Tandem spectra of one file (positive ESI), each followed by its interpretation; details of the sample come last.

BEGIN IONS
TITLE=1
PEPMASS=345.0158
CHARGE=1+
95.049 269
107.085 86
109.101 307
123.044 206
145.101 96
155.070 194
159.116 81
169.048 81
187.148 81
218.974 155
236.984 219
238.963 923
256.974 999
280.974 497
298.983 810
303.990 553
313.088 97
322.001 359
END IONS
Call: Reads as inorganic or metal-containing ion. Observed at 108 s.

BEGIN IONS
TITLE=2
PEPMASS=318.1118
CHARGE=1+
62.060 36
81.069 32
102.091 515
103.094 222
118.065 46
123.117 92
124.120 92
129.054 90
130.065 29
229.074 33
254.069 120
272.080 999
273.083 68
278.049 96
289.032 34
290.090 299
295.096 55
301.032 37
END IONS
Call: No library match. No confident formula. Fragments with one fitting formula: 129.054 C6H9O3+, 123.117 C9H15+, 102.091 C5H12NO+. Observed at 110 s.

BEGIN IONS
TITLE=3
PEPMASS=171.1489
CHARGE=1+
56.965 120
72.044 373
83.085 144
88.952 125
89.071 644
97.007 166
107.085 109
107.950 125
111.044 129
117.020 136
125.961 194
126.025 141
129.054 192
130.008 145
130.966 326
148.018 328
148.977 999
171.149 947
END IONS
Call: Composition C9H19N2O+; not identified further. A better scan would help confirm this. Some main peaks are unassigned, so the spectrum may be mixed. Observed at 124 s.

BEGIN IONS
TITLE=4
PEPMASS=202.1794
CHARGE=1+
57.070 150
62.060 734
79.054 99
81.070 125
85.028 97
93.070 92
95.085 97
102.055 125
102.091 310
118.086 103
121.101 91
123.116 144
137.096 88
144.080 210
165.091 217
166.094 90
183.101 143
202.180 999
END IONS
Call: Likely formula C11H23NO2 ([M+H]+, ion C11H24NO2+). A better scan would help confirm this. Observed at 110 s.
Fragment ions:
57.070 C4H9+
62.060 C2H8NO+
79.054 C6H7+
81.070 C6H9+
85.028 C4H5O2+
93.070 C7H9+
95.085 C7H11+
102.055 C4H8NO2+
102.091 C5H12NO+
118.086 C5H12NO2+ loss of C6H12
123.116 C9H15+ loss of C2H9NO2
202.180 C11H24NO2+ (precursor)
Structure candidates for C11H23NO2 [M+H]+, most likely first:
0.17 N-(2-hydroxyethyl)nonanamide, CCCCCCCCC(=O)NCCO
0.04 4-Hydroxy-1-(2-hydroxyethyl)-2,2,6,6-tetramethylpiperidine, CC1(C)CC(O)CC(C)(C)N1CCO
0.79 not listed

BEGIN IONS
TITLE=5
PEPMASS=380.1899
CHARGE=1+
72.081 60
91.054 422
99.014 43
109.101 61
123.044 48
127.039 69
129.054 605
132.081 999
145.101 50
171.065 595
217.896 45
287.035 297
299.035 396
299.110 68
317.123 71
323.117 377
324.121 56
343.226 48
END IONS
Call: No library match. No confident formula. Fragments with one fitting formula: 145.101 C11H13+, 132.081 C9H10N+, 129.054 C6H9O3+, 127.039 C6H7O3+, 109.101 C8H13+, 91.054 C7H7+, 72.081 C4H10N+. Possible markers: 91.054 (benzyl or tropylium). Observed at 113 s.

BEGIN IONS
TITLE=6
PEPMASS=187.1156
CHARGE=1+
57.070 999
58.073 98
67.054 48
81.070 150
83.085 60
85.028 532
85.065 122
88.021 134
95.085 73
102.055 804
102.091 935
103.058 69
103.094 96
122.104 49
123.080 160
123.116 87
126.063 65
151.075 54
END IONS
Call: Composition C9H16NO3+; not identified further. What was isolated is the M+1 isotope of that ion. Observed at 114 s.

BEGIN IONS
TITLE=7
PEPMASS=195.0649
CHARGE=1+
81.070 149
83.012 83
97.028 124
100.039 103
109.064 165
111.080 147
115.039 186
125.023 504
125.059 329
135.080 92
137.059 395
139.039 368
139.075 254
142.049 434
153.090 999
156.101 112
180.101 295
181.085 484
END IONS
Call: Likely formula C10H10O4 ([M+H]+, ion C10H11O4+). Observed at 115 s.
Fragment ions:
81.070 C6H9+
83.012 C4H3O2+
97.028 C5H5O2+ loss of C5H6O2
109.064 C7H9O+ loss of C3H2O3
111.080 C7H11O+ loss of C3O3
115.039 C5H7O3+ loss of C5H4O
125.023 C6H5O3+ loss of C4H6O
125.059 C7H9O2+ loss of C3H2O2
137.059 C8H9O2+ loss of C2H2O2
139.039 C7H7O3+ loss of C3H4O
139.075 C8H11O2+ loss of C2O2

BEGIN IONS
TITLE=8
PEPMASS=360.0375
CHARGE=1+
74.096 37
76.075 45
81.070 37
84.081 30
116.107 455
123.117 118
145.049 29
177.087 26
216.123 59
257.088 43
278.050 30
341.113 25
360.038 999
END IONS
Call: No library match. No confident formula. Fragments with one fitting formula: 145.049 C6H9O4+, 123.117 C9H15+, 116.107 C6H14NO+, 84.081 C5H10N+, 81.070 C6H9+, 76.075 C3H10NO+, 74.096 C4H12N+. Observed at 109 s.

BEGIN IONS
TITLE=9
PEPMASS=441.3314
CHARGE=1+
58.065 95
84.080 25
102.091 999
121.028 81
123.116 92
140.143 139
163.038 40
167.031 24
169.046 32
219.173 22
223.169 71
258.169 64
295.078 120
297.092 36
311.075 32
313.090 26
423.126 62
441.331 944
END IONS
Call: Likely formula C24H44N2O5 ([M+H]+, ion C24H45N2O5+). Observed at 127 s.
Fragment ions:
58.065 C3H8N+
102.091 C5H12NO+
121.028 C7H5O2+
123.116 C9H15+
140.143 C9H18N+
163.038 C9H7O3+
223.169 C14H23O2+
258.169 C13H24NO4+
441.331 C24H45N2O5+ (precursor)
Structure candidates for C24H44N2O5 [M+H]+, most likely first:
0.16 CC1(C)CC(OC(=O)CCC(=O)OC2CC(C)(C)N(CCO)C(C)(C)C2)CC(C)(C)N1 (in silico)
0.84 not listed

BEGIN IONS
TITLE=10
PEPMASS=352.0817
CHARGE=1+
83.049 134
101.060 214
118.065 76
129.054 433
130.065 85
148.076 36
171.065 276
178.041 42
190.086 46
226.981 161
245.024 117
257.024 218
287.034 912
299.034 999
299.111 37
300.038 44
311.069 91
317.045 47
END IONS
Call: Tentatively CC(=O)Nc1ccc(C(O)C(CO)NC(=O)C(Cl)Cl)cc1 (C13H16Cl2N2O4, [M+NH4]+). Class: Benzene and substituted derivatives. Observed at 106 s.
Fragment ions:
83.049 C5H7O+
101.060 C5H9O2+
118.065 C8H8N+
129.054 C6H9O3+
130.065 C9H8N+
171.065 C8H11O4+
178.041 C10H9ClN+
190.086 C11H12NO2+
245.024 C10H11Cl2N2O+
257.024 C11H11Cl2N2O+ loss of C2H9NO3
287.034 C12H13Cl2N2O2+ loss of CH7NO2
299.034 C13H13Cl2N2O2+ loss of 2 H2O + NH3
317.045 C13H15Cl2N2O3+ loss of H2O + NH3
Structure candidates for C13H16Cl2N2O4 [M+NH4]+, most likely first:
0.62 CC(=O)Nc1ccc(C(O)C(CO)NC(=O)C(Cl)Cl)cc1
0.03 CC(=O)Nc1cccc(C(O)C(CO)NC(=O)C(Cl)Cl)c1 (in silico)
0.35 not listed

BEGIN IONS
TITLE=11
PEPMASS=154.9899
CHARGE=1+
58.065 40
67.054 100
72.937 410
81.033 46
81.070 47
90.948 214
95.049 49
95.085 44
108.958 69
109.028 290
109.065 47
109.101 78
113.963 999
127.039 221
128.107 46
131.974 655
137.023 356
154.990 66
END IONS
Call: Likely iron adduct ion: FeC4H7N2O+. Observed at 108 s.

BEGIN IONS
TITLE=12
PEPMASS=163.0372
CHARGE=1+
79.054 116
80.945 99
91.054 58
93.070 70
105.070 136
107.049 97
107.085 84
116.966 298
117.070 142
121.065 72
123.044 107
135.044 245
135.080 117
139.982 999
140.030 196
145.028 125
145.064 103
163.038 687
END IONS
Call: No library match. No confident formula. Fragments with one fitting formula: 123.044 C7H7O2+, 107.049 C7H7O+, 91.054 C7H7+, 79.054 C6H7+. Observed at 128 s.

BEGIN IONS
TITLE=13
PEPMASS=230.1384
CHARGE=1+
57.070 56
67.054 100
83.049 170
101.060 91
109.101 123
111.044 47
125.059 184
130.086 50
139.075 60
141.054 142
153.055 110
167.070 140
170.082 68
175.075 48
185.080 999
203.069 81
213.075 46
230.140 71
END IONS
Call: Likely formula C11H16O4 ([M+NH4]+, ion C11H20NO4+). Observed at 123 s.
Fragment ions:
57.070 C4H9+
67.054 C5H7+
83.049 C5H7O+
101.060 C5H9O2+
109.101 C8H13+
111.044 C6H7O2+
125.059 C7H9O2+
139.075 C8H11O2+ loss of C3H9NO2
141.054 C7H9O3+ loss of C4H11NO
153.055 C8H9O3+ loss of C3H11NO
167.070 C9H11O3+ loss of C2H9NO
170.082 C8H12NO3+ loss of C3H8O
185.080 C9H13O4+ loss of C2H7N
230.140 C11H20NO4+ (precursor)

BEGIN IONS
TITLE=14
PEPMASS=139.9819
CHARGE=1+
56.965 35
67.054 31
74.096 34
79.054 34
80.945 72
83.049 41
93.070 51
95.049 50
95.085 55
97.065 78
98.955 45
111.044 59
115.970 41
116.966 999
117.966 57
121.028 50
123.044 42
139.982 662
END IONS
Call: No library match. No confident formula. Observed at 116 s.

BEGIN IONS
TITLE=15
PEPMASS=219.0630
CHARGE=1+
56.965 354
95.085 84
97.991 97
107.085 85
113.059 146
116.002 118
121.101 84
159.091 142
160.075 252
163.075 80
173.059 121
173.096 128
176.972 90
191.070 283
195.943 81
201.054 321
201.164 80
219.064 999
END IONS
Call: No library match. No confident formula. Fragments with one fitting formula: 113.059 C6H9O2+, 107.085 C8H11+, 95.085 C7H11+. Observed at 121 s.

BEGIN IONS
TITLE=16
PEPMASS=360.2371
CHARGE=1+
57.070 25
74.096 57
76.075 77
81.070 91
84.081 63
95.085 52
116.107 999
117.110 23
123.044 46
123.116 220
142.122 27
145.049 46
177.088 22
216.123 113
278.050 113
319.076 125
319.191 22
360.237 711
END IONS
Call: Likely formula C18H33NO6 ([M+H]+, ion C18H34NO6+). A better scan would help confirm this. Observed at 117 s.
Fragment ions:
74.096 C4H12N+
76.075 C3H10NO+
81.070 C6H9+
84.081 C5H10N+
95.085 C7H11+
116.107 C6H14NO+
123.044 C7H7O2+
123.116 C9H15+
145.049 C6H9O4+
216.123 C10H18NO4+
360.237 C18H34NO6+ (precursor)

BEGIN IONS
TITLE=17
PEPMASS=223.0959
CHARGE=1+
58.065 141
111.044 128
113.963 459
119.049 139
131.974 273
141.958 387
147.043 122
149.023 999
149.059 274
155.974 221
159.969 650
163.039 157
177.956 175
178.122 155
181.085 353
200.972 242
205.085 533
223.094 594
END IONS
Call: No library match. No confident formula. Mass differences fit H2O to 205.085, C2H2O to 181.085. Fragments with one fitting formula: 111.044 C6H7O2+, 58.065 C3H8N+. Observed at 109 s.

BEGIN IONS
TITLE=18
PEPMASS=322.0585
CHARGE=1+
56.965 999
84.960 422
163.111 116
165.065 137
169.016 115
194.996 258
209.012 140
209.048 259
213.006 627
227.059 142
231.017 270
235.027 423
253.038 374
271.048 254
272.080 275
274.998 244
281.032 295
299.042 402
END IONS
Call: Likely calcium adduct ion: CaC13H16NO6+. Observed at 120 s.

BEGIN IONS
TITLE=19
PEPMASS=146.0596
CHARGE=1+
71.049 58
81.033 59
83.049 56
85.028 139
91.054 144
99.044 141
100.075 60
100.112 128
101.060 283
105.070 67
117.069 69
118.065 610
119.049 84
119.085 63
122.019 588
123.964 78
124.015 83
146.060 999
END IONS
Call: Tentative composition C9H8NO+. Observed at 106 s.

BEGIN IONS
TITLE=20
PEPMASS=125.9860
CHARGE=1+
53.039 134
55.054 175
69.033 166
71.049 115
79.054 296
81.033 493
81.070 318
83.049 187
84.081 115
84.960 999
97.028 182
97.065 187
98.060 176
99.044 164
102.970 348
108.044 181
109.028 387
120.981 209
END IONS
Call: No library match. No confident formula. Observed at 105 s.

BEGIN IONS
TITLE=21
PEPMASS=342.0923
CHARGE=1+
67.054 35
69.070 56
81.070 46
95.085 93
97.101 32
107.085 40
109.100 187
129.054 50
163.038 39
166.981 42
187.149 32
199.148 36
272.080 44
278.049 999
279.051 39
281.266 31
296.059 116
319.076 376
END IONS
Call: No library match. No confident formula. Fragments with one fitting formula: 129.054 C6H9O3+, 109.100 C8H13+, 95.085 C7H11+, 69.070 C5H9+. Observed at 118 s.

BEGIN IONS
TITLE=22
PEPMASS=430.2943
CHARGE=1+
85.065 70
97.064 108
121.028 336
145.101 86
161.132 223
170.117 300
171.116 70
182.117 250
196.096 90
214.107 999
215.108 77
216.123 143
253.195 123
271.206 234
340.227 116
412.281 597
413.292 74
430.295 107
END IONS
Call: [M+H]+ of C26H39NO4; probably CCC(C)c1c(O)c(C(=O)C2C3C(C)CC(C)CC3C=CC2C2(C)OC2C)c(O)n1C or a near isomer. Observed at 127 s.
Fragment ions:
85.065 C5H9O+
97.064 C6H9O+
121.028 C7H5O2+
145.101 C11H13+
161.132 C12H17+
170.117 C9H16NO2+
171.116 C13H15+
182.117 C10H16NO2+
196.096 C10H14NO3+
214.107 C10H16NO4+
216.123 C10H18NO4+
253.195 C19H25+
271.206 C19H27O+
340.227 C22H30NO2+ loss of C4H10O2
430.295 C26H40NO4+ (precursor)
Structure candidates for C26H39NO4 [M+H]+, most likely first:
0.37 CCC(C)c1c(O)c(C(=O)C2C3C(C)CC(C)CC3C=CC2C2(C)OC2C)c(O)n1C
0.63 not listed

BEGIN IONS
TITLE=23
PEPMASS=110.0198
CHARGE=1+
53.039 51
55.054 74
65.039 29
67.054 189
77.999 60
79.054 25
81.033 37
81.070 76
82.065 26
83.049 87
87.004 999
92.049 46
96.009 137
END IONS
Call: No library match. No confident formula. Observed at 124 s.

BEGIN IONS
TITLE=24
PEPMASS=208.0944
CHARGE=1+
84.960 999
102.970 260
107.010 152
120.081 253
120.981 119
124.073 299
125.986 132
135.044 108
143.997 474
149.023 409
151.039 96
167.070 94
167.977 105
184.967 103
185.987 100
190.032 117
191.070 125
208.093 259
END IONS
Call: Tentative composition C9H15NNaO3+. Another ion of the same compound would help confirm this. Some main peaks are unassigned, so the spectrum may be mixed. Observed at 127 s.

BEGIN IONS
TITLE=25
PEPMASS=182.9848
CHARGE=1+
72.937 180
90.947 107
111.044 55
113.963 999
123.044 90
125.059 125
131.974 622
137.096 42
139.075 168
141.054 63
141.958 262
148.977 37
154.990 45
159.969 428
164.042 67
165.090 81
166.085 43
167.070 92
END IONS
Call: Likely iron adduct ion: FeC5H7N2O2+. A better scan would help confirm this. Observed at 116 s.

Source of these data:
Source: Alternaria
Acquired on: Q Exactive
Preparation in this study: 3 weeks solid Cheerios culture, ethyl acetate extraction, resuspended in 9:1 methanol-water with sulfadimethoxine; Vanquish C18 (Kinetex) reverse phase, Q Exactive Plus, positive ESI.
Run details: material: fungal culture extract; extract: ethyl acetate; method: C18 reverse phase, positive ESI, Q Exactive; time: 3 weeks
Dataset: Chemical and Genetic Fungal Diversity
Repository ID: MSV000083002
